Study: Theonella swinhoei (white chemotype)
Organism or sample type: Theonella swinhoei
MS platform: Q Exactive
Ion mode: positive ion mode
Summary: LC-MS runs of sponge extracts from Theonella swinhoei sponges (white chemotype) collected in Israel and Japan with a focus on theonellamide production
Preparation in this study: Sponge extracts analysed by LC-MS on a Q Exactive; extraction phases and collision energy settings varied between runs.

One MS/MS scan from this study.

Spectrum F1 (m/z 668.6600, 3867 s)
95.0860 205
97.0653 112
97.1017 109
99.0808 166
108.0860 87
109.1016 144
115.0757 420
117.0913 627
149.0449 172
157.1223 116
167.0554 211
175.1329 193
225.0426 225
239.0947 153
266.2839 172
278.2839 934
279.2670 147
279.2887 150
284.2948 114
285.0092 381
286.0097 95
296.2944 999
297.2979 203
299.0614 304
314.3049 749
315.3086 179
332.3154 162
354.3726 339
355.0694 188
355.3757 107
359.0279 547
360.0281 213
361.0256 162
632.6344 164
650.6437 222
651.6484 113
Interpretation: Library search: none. No formula scored well. Low-mass fragments fit 117.0913 C6H13O2+, 115.0757 C6H11O2+, 109.1016 C8H13+, 99.0808 C6H11O+, 97.1017 C7H13+, 97.0653 C6H9O+, 95.0860 C7H11+.
